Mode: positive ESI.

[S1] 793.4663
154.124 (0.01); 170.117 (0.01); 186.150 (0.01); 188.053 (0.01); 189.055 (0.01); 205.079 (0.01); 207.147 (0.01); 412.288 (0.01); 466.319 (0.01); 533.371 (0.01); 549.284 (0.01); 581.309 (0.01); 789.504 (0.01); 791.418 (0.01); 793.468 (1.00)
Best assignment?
Tentative composition C41H66N6NaO6S+. This scan alone may not settle the call. Retention time: 182 s.
Chance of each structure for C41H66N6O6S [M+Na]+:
- 42% CCC(C)C(C(CC(=O)N1CCCC1C(OC)C(C)C(=O)NC(Cc1ccccc1)c1nccs1)OC)N(C)C(=O)C(NC(=O)C(NC)C(C)C)C(C)C
- 12% CCC(C)C(C(CC(=O)N1CCCC1C(OC)C(C)C(=O)NC(Cc1ccccc1)c1nccs1)OC)N(C)C(=O)C(NC(=O)C(C)(C)CNC)C(C)C
- 46% something else

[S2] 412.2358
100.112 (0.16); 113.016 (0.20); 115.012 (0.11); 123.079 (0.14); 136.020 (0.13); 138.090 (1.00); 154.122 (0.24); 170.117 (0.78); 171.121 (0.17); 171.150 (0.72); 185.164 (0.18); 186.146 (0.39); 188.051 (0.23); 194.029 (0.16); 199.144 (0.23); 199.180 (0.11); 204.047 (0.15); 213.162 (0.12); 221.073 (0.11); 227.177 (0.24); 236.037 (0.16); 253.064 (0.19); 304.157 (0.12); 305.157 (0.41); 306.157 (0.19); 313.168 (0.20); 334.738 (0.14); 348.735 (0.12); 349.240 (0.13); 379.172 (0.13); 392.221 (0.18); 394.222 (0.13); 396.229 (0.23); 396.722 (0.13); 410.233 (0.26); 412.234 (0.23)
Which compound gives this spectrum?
Low-mass fragments fit 171.150 C9H19N2O+, 100.112 C6H14N+. Retention time: 173 s.

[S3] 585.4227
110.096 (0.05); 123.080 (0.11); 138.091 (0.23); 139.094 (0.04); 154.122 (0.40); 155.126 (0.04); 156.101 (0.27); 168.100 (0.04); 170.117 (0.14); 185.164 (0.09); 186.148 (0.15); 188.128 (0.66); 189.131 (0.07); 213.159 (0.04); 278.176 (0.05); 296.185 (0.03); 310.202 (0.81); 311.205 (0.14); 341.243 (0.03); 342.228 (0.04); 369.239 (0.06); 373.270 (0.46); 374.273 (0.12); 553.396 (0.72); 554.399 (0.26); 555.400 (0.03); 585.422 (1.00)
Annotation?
Tentatively CCC(C)C(C(CC(=O)N1CCCC1C(OC)C(C)C(=O)O)OC)N(C)C(=O)C(NC(=O)C(NC)C(C)C)C(C)C or a related isomer (C30H56N4O7, [M+H]+). Likely class: Peptidomimetics. Retention time: 170 s.
Chance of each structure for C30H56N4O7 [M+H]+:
- 41% CCC(C)C(C(CC(=O)N1CCCC1C(OC)C(C)C(=O)O)OC)N(C)C(=O)C(NC(=O)C(NC)C(C)C)C(C)C
- 5% CCC(C)C(C(CC(=O)N1CCCC1C(OC)C(C)C(=O)O)OC)N(C)C(=O)C(NC(=O)C(C)(C)N(C)C)C(C)C
- 54% something else

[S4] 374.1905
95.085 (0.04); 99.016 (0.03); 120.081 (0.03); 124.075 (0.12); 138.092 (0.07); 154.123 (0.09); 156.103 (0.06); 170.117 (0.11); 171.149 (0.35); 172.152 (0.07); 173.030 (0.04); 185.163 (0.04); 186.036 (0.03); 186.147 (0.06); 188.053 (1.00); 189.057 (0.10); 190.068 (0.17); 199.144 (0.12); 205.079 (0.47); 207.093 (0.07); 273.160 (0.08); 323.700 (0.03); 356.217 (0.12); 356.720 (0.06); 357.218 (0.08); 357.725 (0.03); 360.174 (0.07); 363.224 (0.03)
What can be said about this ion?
Tentative formulas, best first: C20H28N3O2S+ 0.38. Low-mass fragments fit 156.103 C8H14NO2+, 154.123 C9H16NO+, 138.092 C8H12NO+. Retention time: 180 s.

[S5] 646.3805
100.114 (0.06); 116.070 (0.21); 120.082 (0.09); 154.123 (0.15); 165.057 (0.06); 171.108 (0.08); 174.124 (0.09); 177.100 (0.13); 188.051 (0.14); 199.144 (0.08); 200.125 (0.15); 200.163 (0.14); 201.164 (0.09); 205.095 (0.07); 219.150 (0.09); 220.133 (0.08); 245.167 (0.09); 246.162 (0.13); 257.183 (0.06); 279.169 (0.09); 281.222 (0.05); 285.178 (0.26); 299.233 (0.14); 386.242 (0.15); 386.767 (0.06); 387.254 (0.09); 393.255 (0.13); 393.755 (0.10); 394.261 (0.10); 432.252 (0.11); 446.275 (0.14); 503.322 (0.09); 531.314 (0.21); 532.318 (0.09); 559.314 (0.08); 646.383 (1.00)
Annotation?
Low-mass fragments fit 154.123 C9H16NO+, 120.082 C8H10N+, 116.070 C5H10NO2+. Retention time: 185 s.

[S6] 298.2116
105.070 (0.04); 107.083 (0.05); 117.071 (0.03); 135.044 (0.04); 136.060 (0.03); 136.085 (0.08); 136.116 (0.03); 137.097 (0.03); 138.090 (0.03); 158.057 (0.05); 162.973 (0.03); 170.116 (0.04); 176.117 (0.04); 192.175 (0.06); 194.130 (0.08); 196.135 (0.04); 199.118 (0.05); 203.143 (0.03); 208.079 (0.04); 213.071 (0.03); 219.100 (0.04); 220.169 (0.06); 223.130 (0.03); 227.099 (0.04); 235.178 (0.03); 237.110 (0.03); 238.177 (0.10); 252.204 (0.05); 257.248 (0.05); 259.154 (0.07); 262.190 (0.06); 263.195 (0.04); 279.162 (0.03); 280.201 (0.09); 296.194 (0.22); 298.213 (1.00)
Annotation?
Mass differences fit H2O to 280.201, 2 H2O to 262.190, CH2O2 to 252.204. Low-mass fragments fit 137.097 C9H13O+, 105.070 C8H9+. Retention time: 168 s.

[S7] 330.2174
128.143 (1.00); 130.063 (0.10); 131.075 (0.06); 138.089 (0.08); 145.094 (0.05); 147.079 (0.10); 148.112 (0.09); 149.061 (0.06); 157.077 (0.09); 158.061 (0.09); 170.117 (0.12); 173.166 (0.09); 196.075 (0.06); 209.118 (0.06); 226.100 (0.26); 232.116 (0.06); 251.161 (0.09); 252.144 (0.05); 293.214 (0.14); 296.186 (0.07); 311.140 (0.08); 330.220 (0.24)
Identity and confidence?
Tentative composition C19H28N3O2+. This ion alone may not settle the call. Retention time: 171 s.

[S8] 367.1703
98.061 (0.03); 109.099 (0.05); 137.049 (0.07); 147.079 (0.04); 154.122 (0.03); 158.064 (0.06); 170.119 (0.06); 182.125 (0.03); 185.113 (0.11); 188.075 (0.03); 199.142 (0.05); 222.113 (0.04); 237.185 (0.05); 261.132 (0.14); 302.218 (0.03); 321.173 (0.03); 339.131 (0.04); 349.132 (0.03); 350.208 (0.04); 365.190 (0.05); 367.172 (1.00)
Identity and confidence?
Low-mass fragments fit 170.119 C9H16NO2+, 98.061 C5H8NO+. Retention time: 166 s.

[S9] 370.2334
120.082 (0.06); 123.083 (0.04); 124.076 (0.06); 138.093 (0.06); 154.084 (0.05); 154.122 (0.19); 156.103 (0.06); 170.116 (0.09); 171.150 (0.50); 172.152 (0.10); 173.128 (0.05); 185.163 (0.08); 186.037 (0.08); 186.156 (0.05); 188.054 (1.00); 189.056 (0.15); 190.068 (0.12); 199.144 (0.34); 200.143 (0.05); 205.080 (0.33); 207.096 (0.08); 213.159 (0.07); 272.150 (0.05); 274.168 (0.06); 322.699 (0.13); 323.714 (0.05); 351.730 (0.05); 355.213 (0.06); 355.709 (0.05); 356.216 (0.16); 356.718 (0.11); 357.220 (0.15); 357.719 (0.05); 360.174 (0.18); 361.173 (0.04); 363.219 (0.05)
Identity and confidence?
Low-mass fragments fit 171.150 C9H19N2O+, 124.076 C7H10NO+, 120.082 C8H10N+. Retention time: 182 s.

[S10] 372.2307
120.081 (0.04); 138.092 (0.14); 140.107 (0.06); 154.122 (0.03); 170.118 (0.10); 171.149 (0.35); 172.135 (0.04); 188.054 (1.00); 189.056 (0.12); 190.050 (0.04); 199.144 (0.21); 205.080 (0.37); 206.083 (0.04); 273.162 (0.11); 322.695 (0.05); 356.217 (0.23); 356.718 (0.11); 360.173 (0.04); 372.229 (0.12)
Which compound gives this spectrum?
Low-mass fragments fit 140.107 C8H14NO+, 138.092 C8H12NO+. Retention time: 176 s.

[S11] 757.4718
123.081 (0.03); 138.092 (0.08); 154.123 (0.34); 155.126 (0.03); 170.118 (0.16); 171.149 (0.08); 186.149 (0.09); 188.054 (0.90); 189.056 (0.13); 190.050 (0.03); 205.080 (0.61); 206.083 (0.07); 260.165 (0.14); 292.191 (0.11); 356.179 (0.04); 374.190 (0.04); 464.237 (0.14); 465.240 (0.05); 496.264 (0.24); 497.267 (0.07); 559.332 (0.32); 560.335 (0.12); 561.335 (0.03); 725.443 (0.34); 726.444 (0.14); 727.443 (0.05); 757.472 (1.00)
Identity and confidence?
Main product ions: 725.443 C39H61N6O5S+, 559.332 C30H47N4O4S+, 154.123 C9H16NO+. Tentatively CCC(C)C(C(CC(=O)N1CCCC1C(OC)C(C)C(=O)NC(Cc1ccccc1)c1nccs1)OC)N(C)C(=O)C(NC(=O)C(N)C(C)C)C(C)C or a related isomer (C40H64N6O6S, [M+H]+). Retention time: 177 s.
Chance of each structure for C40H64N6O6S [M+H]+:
- 18% CCC(C)C(C(CC(=O)N1CCCC1C(OC)C(C)C(=O)NC(Cc1ccccc1)c1nccs1)OC)N(C)C(=O)C(NC(=O)C(C)(C)NC)C(C)C
- 7% CCC(C)C(C(CC(=O)N1CCCC1C(OC)C(C)C(=O)NC(Cc1ccccc1)c1nccs1)OC)N(C)C(=O)C(NC(=O)C(C)(C)CN)C(C)C
- 4% CCC(C)C(C(CC(=O)N1CCCC1C(OC)C(C)C(=O)NC(Cc1ccccc1)c1nccs1)OC)N(C)C(=O)C(NC(=O)C(N)C(C)C)C(C)C
- 71% something else

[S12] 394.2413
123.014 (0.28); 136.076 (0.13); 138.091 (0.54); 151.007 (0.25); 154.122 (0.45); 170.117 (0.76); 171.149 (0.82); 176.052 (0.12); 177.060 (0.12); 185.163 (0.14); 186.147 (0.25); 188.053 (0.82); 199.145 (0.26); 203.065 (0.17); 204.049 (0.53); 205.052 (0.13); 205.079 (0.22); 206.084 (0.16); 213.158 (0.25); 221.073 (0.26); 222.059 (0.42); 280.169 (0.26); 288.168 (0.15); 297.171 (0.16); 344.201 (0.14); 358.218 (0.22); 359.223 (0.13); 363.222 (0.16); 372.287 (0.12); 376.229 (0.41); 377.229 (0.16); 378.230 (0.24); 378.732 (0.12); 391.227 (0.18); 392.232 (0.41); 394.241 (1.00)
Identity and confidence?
Tentative composition C22H36NO3S+. This scan alone may not settle the call. Retention time: 174 s.

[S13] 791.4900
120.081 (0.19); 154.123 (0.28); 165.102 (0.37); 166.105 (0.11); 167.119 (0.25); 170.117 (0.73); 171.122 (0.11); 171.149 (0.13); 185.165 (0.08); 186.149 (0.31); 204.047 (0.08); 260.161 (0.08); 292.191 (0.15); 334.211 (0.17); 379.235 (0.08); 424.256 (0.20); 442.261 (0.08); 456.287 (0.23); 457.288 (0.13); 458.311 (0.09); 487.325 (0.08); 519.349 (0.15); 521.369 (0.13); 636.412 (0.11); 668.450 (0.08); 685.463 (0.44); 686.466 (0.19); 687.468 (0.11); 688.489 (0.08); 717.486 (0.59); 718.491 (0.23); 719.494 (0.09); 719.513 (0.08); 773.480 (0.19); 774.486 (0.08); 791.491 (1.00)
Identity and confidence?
Mass differences fit H2O to 773.480, C2H2O3 to 717.486. Low-mass fragments fit 167.119 C9H15N2O+, 120.081 C8H10N+. Retention time: 170 s.

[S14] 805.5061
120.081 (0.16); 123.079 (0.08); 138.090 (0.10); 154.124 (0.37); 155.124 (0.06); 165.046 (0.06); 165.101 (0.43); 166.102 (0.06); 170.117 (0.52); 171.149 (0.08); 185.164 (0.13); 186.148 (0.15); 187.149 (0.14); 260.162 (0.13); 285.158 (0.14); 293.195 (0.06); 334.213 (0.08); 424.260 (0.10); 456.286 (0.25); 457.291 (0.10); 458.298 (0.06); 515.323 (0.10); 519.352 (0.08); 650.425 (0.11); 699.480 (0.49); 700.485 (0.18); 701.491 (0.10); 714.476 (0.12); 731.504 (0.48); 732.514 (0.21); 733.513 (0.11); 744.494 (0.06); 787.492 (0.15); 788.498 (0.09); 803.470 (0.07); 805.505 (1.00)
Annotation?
Mass differences fit H2O to 787.492, C2H2O3 to 731.504. Low-mass fragments fit 154.124 C9H16NO+, 120.081 C8H10N+. Retention time: 172 s.

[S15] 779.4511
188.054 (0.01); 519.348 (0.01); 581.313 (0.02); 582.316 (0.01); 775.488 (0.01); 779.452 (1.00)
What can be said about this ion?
Tentative composition C40H64N6NaO6S+. Likely class: Peptidomimetics. Retention time: 179 s.
Chance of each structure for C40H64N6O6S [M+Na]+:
- 44% CCC(C)C(C(CC(=O)N1CCCC1C(OC)C(C)C(=O)NC(Cc1ccccc1)c1nccs1)OC)N(C)C(=O)C(NC(=O)C(C)(C)CN)C(C)C
- 56% something else

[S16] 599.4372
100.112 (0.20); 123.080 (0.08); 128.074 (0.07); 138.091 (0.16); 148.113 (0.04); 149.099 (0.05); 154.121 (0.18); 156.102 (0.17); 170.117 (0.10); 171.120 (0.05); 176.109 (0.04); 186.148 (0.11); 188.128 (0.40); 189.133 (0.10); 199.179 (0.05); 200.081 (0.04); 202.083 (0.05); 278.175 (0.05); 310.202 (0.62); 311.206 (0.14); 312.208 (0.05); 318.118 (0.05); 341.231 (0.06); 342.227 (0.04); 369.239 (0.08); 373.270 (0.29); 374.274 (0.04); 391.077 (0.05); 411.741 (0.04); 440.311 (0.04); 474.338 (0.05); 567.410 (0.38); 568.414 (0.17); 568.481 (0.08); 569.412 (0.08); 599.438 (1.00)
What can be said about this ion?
Fragment formulas: 310.202 C17H28NO4+, 188.128 C9H18NO3+. Tentatively CCC(C)C(C(CC(=O)N1CCCC1C(OC)C(C)C(=O)O)OC)N(C)C(=O)C(NC(=O)C(C(C)C)N(C)C)C(C)C or a related isomer (C31H58N4O7, [M+H]+). Likely class: Peptidomimetics. Retention time: 170 s.
Chance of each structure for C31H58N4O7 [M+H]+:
- 70% CCC(C)C(C(CC(=O)N1CCCC1C(OC)C(C)C(=O)O)OC)N(C)C(=O)C(NC(=O)C(C(C)C)N(C)C)C(C)C
- 7% CCC(C)C(C(CC(=O)N1CCCC1C(C)(COC)C(=O)O)OC)N(C)C(=O)C(NC(=O)C(C(C)C)N(C)C)C(C)C
- 23% something else

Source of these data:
Species: Cyanobacteria
Acquired on: maXis
Study: Cyanobacteria Plate 32 33 34
